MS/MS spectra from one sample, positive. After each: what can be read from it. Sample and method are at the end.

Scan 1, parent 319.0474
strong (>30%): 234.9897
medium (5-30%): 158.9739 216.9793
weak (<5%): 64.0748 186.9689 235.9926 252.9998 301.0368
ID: Reads as iron adduct ion (FeC11H19O7+). Estimated probability 0.50. Elutes at 0.9 min.

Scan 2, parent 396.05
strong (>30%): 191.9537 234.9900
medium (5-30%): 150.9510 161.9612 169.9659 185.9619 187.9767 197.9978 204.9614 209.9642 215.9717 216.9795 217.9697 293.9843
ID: Reads as inorganic or metal-containing ion. Estimated probability 0.80. Elutes at 0.9 min.

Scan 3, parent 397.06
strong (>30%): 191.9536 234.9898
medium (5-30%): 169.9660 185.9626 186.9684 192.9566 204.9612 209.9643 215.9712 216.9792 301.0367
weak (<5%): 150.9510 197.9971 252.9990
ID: Reads as inorganic or metal-containing ion. Estimated probability 0.80. Elutes at 0.9 min.

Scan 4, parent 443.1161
strong (>30%): 317.0840 443.1159
medium (5-30%): 149.0208 311.0735
weak (<5%): 65.8865 65.8894 133.9460 229.0679 291.3177 318.0883
ID: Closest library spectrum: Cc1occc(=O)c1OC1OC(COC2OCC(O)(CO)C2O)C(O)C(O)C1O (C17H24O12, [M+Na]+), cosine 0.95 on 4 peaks; too weak to name it. Elutes at 0.9 min.

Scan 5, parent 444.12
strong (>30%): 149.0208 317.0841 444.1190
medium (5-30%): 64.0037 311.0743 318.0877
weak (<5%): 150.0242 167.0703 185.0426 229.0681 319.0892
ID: Tentatively Cc1occc(=O)c1OC1OC(COC2OCC(O)(CO)C2O)C(O)C(O)C1O or a related isomer (C17H24O12, [M+Na]+). What was isolated is the M+1 isotope of that ion. Estimated probability 0.69. Elutes at 0.9 min.

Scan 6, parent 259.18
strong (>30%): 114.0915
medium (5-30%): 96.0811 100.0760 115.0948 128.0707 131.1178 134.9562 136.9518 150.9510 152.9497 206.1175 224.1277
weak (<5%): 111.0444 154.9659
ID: Fragments with one fitting formula: 131.1178 C6H15N2O+, 114.0915 C6H12NO+, 100.0760 C5H10NO+, 96.0811 C6H10N+. Elutes at 1.0 min.

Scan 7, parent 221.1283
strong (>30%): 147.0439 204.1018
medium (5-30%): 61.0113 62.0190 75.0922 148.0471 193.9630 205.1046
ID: Fragments with one fitting formula: 75.0922 C3H11N2+. Elutes at 1.0 min.

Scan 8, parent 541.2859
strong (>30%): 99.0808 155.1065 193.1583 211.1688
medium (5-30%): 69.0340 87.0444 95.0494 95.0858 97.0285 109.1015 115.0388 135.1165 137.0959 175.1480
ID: Fragments with one fitting formula: 155.1065 C9H15O2+, 137.0959 C9H13O+, 115.0388 C5H7O3+, 109.1015 C8H13+, 99.0808 C6H11O+, 97.0285 C5H5O2+, 95.0858 C7H11+, 95.0494 C6H7O+, 87.0444 C4H7O2+, 69.0340 C4H5O+. Elutes at 1.3 min.

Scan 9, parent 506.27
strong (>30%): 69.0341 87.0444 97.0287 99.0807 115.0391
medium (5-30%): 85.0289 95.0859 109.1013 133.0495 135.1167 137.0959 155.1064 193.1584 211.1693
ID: Fragments with one fitting formula: 155.1064 C9H15O2+, 137.0959 C9H13O+, 115.0391 C5H7O3+, 109.1013 C8H13+, 99.0807 C6H11O+, 97.0287 C5H5O2+, 95.0859 C7H11+, 87.0444 C4H7O2+, 85.0289 C4H5O2+, 69.0341 C4H5O+. Elutes at 1.3 min.

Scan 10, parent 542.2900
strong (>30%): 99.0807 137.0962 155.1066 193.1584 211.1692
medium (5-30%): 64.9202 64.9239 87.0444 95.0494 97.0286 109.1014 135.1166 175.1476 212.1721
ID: Ion C24H45O13+, likely [M+H]+ of C24H44O13; structure open. What was isolated is the M+1 isotope of that ion. Estimated probability 0.78. Elutes at 1.3 min.

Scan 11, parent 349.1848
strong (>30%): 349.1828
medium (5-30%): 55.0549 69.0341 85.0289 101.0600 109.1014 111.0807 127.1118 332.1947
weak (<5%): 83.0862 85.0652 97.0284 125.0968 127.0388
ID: Fragments with one fitting formula: 127.1118 C8H15O+, 127.0388 C6H7O3+, 125.0968 C8H13O+, 111.0807 C7H11O+, 109.1014 C8H13+, 101.0600 C5H9O2+, 97.0284 C5H5O2+, 85.0652 C5H9O+, 85.0289 C4H5O2+, 83.0862 C6H11+. Elutes at 1.3 min.

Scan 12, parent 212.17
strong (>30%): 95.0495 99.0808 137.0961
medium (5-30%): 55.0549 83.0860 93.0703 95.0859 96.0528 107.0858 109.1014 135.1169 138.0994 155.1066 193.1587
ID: Unassigned. Elutes at 1.3 min.

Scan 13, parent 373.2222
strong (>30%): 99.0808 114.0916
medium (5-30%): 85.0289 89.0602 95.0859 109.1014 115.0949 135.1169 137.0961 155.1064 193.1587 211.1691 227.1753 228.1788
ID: Fragments with one fitting formula: 155.1064 C9H15O2+, 137.0961 C9H13O+, 114.0916 C6H12NO+, 109.1014 C8H13+, 99.0808 C6H11O+, 95.0859 C7H11+, 89.0602 C4H9O2+, 85.0289 C4H5O2+. Elutes at 1.3 min.

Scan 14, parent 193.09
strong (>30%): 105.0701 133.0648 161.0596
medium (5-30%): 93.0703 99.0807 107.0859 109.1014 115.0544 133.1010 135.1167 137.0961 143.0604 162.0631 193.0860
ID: Fragments with one fitting formula: 99.0807 C6H11O+. Elutes at 1.3 min.

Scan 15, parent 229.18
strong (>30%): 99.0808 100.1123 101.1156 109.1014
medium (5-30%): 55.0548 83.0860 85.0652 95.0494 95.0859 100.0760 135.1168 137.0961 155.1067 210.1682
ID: Fragments with one fitting formula: 155.1067 C9H15O2+, 109.1014 C8H13+, 99.0808 C6H11O+, 95.0859 C7H11+, 85.0652 C5H9O+, 83.0860 C6H11+, 55.0548 C4H7+. Elutes at 1.3 min.

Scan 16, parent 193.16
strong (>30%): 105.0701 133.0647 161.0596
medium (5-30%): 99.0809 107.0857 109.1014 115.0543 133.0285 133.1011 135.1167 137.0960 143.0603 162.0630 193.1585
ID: Fragments with one fitting formula: 137.0960 C9H13O+, 109.1014 C8H13+, 107.0857 C8H11+, 105.0701 C8H9+, 99.0809 C6H11O+. Elutes at 1.3 min.

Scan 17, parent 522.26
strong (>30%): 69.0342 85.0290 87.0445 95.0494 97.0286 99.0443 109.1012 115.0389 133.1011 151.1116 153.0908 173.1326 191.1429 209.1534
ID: Fragments with one fitting formula: 173.1326 C13H17+, 151.1116 C10H15O+, 115.0389 C5H7O3+, 109.1012 C8H13+, 99.0443 C5H7O2+, 97.0286 C5H5O2+, 95.0494 C6H7O+, 87.0445 C4H7O2+, 85.0290 C4H5O2+. Elutes at 1.4 min.

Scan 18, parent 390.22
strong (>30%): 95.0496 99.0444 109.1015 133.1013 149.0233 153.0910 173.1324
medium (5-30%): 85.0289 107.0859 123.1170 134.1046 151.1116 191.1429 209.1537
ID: Tentative composition C19H33O8+. What was isolated is the M+1 isotope of that ion. Estimated probability 0.53. Elutes at 1.5 min.

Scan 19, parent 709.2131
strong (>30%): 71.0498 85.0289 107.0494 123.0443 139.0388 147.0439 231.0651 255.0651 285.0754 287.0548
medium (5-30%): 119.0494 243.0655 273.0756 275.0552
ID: Fragments with one fitting formula: 139.0388 C7H7O3+, 123.0443 C7H7O2+, 107.0494 C7H7O+, 85.0289 C4H5O2+. Elutes at 1.5 min.

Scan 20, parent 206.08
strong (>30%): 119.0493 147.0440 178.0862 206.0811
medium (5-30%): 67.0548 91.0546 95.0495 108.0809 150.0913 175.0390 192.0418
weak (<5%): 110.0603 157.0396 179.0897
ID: Fragments with one fitting formula: 150.0913 C9H12NO+, 108.0809 C7H10N+, 95.0495 C6H7O+, 91.0546 C7H7+, 67.0548 C5H7+. Elutes at 1.5 min.

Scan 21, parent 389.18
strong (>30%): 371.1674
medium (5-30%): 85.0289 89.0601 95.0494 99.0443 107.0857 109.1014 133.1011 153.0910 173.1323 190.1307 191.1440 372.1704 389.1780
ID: Fragments with one fitting formula: 173.1323 C13H17+, 109.1014 C8H13+, 107.0857 C8H11+, 99.0443 C5H7O2+, 95.0494 C6H7O+, 89.0601 C4H9O2+, 85.0289 C4H5O2+. Commonly read as 89.0601 (polyethylene glycol unit), though other structures fit. Elutes at 1.5 min.

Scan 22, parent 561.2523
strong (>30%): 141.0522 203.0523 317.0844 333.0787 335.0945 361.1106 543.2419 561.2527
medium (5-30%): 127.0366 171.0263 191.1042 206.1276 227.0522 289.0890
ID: No annotation. Elutes at 1.6 min.

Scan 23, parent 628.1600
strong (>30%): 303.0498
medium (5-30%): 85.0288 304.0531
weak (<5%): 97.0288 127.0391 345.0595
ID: Fragments with one fitting formula: 85.0288 C4H5O2+. Elutes at 1.6 min.

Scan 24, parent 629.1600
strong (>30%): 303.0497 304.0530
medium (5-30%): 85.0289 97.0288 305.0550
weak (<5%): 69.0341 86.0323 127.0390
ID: Fragments with one fitting formula: 97.0288 C5H5O2+, 85.0289 C4H5O2+. Elutes at 1.7 min.

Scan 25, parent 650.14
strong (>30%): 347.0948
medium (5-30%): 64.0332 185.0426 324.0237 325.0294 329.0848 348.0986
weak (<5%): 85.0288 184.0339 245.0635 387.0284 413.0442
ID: Tentative composition C27H30NaO17+. What was isolated is the M+1 isotope of that ion. Estimated probability 0.54. Elutes at 1.7 min.

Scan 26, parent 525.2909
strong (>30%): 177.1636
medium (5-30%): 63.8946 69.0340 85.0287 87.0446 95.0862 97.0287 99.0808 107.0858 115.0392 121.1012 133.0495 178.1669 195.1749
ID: Fragments with one fitting formula: 115.0392 C5H7O3+, 107.0858 C8H11+, 99.0808 C6H11O+, 97.0287 C5H5O2+, 87.0446 C4H7O2+, 85.0287 C4H5O2+, 69.0340 C4H5O+. Elutes at 1.7 min.

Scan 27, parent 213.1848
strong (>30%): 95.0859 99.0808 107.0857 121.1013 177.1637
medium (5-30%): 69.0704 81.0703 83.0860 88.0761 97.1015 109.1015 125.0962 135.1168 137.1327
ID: Fragments with one fitting formula: 137.1327 C10H17+, 125.0962 C8H13O+, 109.1015 C8H13+, 99.0808 C6H11O+, 97.1015 C7H13+, 95.0859 C7H11+, 83.0860 C6H11+, 81.0703 C6H9+, 69.0704 C5H9+. Elutes at 1.7 min.

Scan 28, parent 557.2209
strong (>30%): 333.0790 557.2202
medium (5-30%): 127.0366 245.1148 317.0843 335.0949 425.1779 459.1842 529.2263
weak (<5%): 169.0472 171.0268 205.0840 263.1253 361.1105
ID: Not annotated. Elutes at 1.7 min.

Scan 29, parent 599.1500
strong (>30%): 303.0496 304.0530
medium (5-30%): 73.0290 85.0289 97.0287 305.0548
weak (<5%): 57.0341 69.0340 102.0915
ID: Fragments with one fitting formula: 97.0287 C5H5O2+, 85.0289 C4H5O2+, 73.0290 C3H5O2+. Elutes at 1.8 min.

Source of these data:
Sample origin: Euphorbiaceae
Acquired on: Q-Exactive Plus
Preparation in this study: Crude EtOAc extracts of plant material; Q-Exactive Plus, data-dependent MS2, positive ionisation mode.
Setting: New Caledonia
Extract: ethyl acetate
Method: Q-Exactive Plus, ddMS2, positive mode
Material: plant crude extract
Project: New Caledonian Euphorbiaceae part1
